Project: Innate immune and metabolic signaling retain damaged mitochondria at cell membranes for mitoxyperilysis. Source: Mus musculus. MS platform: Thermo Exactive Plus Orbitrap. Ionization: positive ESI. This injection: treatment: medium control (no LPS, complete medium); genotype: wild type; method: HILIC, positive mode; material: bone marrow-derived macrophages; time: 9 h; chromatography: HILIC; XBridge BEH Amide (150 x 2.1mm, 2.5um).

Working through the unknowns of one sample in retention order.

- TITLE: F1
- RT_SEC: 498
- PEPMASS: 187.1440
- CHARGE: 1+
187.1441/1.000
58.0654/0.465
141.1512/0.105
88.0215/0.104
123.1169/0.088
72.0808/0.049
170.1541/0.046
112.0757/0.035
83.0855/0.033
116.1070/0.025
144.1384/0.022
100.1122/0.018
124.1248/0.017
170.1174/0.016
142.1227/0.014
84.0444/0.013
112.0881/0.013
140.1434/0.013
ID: Fragments: 112.0757 C6H10NO+, 72.0808 C4H10N+, 58.0654 C3H8N+. Tentatively 2,2,6,6-tetramethyl-4-nitropiperidine, CC1(C)CC([N+](=O)[O-])CC(C)(C)N1 (C9H18N2O2, [M+H]+).
Possible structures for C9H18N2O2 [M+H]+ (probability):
  2,2,6,6-tetramethyl-4-nitropiperidine, CC1(C)CC([N+](=O)[O-])CC(C)(C)N1 0.60
  not listed 0.40

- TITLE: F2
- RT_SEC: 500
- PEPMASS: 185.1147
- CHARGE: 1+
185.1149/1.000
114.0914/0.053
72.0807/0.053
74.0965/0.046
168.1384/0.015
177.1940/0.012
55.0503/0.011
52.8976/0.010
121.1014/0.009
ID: Low-mass fragments fit 114.0914 C6H12NO+, 74.0965 C4H12N+.

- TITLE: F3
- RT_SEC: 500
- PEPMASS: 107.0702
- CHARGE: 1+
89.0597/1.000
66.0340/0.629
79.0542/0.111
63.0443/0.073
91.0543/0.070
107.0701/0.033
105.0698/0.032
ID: Main product ions: 89.0597 C4H9O2+, 63.0443 C2H7O2+. Likely Diethylene glycol, OCCOCCO (C4H10O3, [M+H]+). Likely class: Organooxygen compounds.
Possible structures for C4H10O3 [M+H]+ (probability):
  Diethylene glycol, OCCOCCO 0.79
  not listed 0.21

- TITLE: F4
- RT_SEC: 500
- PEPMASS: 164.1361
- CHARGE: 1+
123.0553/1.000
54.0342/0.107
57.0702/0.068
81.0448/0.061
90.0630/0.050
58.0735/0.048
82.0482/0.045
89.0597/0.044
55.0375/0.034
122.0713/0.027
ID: Not annotated.

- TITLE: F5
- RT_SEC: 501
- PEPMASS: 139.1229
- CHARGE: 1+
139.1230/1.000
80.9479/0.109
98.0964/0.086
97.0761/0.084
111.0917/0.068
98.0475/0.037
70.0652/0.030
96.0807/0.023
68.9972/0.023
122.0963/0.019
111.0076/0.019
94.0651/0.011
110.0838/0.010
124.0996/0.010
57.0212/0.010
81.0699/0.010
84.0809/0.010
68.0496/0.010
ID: Fragment formulas: 111.0917 C6H11N2+, 98.0964 C6H12N+, 97.0761 C5H9N2+. The ion is C8H15N2+.

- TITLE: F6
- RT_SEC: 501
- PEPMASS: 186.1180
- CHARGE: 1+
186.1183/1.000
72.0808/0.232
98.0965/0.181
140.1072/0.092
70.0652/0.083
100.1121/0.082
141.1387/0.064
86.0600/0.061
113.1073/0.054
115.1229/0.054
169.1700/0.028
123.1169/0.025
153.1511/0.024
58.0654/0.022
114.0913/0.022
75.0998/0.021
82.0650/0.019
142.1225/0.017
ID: Low-mass fragments fit 141.1387 C8H17N2+, 123.1169 C9H15+, 115.1229 C6H15N2+, 113.1073 C6H13N2+.

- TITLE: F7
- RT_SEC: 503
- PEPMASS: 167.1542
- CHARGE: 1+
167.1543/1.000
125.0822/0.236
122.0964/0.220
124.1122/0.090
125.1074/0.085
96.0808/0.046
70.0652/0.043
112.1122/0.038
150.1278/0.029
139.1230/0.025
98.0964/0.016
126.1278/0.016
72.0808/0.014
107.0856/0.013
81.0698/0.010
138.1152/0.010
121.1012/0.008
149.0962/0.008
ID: Best ion formula, uncertain: C10H19N2+.

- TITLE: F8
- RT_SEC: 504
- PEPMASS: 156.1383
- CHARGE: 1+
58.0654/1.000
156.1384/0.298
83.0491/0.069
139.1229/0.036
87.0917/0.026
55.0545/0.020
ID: Likely Triacetonamine, CC1(C)CC(=O)CC(C)(C)N1 (C9H17NO, [M+H]+).
Possible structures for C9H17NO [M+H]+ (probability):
  Triacetonamine, CC1(C)CC(=O)CC(C)(C)N1 0.85
  not listed 0.15
